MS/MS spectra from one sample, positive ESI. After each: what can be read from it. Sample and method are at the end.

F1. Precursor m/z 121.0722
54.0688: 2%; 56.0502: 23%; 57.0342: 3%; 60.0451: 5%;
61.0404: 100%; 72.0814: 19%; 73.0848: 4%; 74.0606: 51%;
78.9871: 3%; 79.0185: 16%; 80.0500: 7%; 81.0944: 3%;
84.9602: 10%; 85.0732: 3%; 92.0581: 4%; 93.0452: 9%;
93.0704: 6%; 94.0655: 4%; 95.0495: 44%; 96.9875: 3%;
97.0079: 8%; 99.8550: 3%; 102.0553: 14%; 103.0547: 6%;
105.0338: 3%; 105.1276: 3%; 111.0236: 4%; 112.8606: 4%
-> Ion formula probably C2H9N4O2+. The call may need more than this one scan. Some main peaks are unassigned, so the spectrum may be mixed. Retention 0.3 min.

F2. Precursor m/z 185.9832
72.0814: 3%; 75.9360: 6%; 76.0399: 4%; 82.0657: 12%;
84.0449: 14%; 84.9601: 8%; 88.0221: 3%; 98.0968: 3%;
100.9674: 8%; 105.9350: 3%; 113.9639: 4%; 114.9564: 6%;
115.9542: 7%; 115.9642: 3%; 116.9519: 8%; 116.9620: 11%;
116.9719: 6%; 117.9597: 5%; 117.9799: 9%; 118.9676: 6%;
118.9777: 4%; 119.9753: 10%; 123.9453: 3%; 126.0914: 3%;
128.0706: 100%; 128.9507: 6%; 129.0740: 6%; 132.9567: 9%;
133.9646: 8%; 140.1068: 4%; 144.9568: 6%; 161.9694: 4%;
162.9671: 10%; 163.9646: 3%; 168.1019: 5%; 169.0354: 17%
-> Likely inorganic or metal-containing ion. Estimated probability 0.80. Retention 0.3 min.

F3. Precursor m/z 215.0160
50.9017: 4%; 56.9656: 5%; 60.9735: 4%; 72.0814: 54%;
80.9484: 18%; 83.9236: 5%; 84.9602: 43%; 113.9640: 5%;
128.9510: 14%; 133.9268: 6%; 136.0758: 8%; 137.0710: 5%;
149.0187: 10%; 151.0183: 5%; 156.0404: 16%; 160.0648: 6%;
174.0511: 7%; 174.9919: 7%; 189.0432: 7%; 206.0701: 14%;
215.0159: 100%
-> Ion formula probably C6H8NaO7+. This scan alone may not settle the call. Some main peaks are unassigned, so the spectrum may be mixed. Retention 0.3 min.

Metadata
Source: Homo sapiens
MS platform: Q Exactive
This injection: material: blood plasma
Study: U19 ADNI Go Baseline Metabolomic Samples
